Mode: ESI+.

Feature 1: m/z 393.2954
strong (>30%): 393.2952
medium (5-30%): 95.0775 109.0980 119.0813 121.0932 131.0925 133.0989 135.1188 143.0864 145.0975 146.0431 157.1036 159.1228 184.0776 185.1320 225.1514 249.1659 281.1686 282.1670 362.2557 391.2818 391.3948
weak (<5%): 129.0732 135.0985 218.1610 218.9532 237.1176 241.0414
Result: Ion formula probably C22H42NaO4+. This scan alone may not settle the call. Retention 8.2 min.

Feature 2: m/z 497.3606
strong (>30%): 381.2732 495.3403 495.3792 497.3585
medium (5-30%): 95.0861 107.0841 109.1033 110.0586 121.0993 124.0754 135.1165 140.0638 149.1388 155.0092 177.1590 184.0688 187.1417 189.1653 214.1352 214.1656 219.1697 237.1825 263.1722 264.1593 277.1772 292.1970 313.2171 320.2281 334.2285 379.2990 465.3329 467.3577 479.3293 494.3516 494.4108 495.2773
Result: Losses from the precursor: CH4O to 465.3329. Low-mass fragments fit 149.1388 C5H17N4O+, 135.1165 C10H15+, 95.0861 C7H11+. Retention 7.6 min.

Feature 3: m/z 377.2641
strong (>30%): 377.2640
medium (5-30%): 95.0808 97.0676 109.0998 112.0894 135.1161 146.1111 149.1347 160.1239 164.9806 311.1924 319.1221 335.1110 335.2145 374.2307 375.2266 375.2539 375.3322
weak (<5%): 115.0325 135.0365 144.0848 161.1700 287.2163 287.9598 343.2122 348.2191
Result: Ion formula probably C23H37O4+. This scan alone may not settle the call. Retention 6.7 min.

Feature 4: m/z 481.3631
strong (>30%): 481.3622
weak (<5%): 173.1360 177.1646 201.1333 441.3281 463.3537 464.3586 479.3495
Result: Ion formula probably C30H50NaO3+. This ion alone may not settle the call. Retention 7.8 min.

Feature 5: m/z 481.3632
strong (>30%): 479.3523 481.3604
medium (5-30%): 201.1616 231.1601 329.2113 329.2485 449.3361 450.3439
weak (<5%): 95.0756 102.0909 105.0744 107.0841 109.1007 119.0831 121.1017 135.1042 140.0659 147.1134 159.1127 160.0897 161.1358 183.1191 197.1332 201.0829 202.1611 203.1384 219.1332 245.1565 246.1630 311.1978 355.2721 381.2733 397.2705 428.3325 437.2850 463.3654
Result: Losses from the precursor: CH4O to 449.3361. Low-mass fragments fit 121.1017 C9H13+. Retention 8.1 min.

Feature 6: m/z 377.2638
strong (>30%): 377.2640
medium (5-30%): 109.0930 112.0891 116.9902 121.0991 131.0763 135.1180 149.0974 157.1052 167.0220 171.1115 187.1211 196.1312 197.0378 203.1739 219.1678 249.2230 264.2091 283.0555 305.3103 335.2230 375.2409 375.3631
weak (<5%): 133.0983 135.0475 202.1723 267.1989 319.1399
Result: Ion formula probably C21H38NaO4+. This ion alone may not settle the call. Retention 7.0 min.

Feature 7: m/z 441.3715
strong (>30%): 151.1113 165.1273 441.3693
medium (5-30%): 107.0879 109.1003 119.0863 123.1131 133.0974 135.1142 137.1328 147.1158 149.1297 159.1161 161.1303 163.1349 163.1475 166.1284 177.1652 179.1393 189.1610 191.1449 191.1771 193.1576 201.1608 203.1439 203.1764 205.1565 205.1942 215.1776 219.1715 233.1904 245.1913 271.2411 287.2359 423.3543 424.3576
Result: The ion is C30H49O2+. Retention 7.8 min.

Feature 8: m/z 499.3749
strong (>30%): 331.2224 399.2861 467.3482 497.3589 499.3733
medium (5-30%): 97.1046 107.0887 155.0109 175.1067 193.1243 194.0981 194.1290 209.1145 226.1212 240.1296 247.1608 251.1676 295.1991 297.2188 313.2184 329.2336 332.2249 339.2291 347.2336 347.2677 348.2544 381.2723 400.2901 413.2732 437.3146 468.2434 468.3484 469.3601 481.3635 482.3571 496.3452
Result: Losses from the precursor: H2O to 481.3635, CH4O to 467.3482. Retention 7.5 min.

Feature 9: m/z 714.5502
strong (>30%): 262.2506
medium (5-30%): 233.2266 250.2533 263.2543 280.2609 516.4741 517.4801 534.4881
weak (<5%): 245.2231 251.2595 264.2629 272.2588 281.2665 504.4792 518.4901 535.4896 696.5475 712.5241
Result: A weak lead: HexCer 34:2;O3, C40H75NO9, [M+H]+. Retention 8.3 min.
Peaks:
534.4881 = C34H64NO3+
517.4801 = C31H65O5+
516.4741 = C34H62NO2+
504.4792 = C33H62NO2+
280.2609 = C18H34NO+
272.2588 = C16H34NO2+
262.2506 = C18H32N+
250.2533 = C17H32N+
233.2266 = C17H29+

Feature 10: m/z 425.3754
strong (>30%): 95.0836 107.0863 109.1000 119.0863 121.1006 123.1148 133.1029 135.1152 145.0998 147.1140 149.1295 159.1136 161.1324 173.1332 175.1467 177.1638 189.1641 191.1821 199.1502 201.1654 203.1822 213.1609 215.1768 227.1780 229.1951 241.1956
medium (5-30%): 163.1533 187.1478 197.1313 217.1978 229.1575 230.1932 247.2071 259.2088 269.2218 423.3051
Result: The ion is C30H49O+. Retention 7.9 min.

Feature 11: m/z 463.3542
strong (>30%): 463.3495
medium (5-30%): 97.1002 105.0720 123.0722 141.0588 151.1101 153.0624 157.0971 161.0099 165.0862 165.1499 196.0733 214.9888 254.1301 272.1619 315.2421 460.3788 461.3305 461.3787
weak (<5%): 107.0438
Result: Ion formula probably C30H48NaO2+. This ion alone may not settle the call. Retention 8.3 min.

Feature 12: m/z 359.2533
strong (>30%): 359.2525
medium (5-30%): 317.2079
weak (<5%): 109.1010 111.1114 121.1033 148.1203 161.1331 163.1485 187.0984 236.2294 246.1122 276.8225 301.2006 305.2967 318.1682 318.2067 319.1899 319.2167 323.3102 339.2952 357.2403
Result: Ion formula probably C21H36NaO3+. This scan alone may not settle the call. Retention 7.6 min.
Peaks:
359.2525 = C21H36NaO3+ (precursor)
317.2079 = C18H30NaO3+
163.1485 = C12H19+
161.1331 = C12H17+
109.1010 = C8H13+

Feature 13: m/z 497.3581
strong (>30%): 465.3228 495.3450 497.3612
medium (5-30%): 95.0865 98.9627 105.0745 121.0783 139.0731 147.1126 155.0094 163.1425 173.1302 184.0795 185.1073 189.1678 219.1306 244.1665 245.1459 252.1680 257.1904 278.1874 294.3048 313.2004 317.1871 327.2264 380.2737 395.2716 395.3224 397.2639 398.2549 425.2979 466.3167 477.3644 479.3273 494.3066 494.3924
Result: Ranked ion formulas (unconfirmed): C27H49N2O6+ (60% of fragment height). Losses from the precursor: CH5N to 466.3167. Low-mass fragments fit 163.1425 C7H19N2O2+. Retention 7.0 min.

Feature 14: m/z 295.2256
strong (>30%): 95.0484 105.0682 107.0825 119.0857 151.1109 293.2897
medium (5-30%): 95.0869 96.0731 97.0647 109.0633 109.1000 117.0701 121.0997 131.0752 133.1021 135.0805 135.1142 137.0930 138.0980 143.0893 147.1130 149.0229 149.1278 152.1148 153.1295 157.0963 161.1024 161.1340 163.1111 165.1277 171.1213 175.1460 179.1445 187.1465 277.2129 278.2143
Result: The ion is C18H31O3+. Retention 6.3 min.

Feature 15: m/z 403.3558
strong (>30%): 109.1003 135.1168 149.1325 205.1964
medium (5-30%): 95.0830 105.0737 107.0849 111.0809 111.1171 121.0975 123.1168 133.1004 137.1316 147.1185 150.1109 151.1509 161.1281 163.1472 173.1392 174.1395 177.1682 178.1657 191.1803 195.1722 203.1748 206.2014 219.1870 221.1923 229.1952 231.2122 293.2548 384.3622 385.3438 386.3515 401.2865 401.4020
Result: The ion is C27H47O2+. Retention 8.0 min.
Peaks:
385.3438 = C27H45O+
229.1952 = C17H25+
195.1722 = C13H23O+
191.1803 = C14H23+
163.1472 = C12H19+
149.1325 = C11H17+
137.1316 = C10H17+
135.1168 = C10H15+
133.1004 = C10H13+
123.1168 = C9H15+
111.1171 = C8H15+
111.0809 = C7H11O+
109.1003 = C8H13+
107.0849 = C8H11+
Chance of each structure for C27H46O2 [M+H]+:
26-hydroxycholesterol, CC(CO)CCCC(C)C1CCC2C3CC=C4CC(O)CCC4(C)C3CCC12C (0.11)
cholest-5-ene-3beta,24-diol, CC(C)C(O)CCC(C)C1CCC2C3CC=C4CC(O)CCC4(C)C3CCC12C (0.10)
25-Hydroxycholesterol, CC(CCCC(C)(C)O)C1CCC2C3CC=C4CC(O)CCC4(C)C3CCC12C (0.05)
not listed (0.74)

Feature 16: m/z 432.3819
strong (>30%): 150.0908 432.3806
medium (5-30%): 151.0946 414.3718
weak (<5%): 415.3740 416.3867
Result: Ion formula probably C28H50NO2+. Retention 7.2 min.
Peaks:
432.3806 = C28H50NO2+ (precursor)
414.3718 = C28H48NO+
150.0908 = C9H12NO+

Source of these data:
Source given for the study: animalia
Instrument: maXis
Preparation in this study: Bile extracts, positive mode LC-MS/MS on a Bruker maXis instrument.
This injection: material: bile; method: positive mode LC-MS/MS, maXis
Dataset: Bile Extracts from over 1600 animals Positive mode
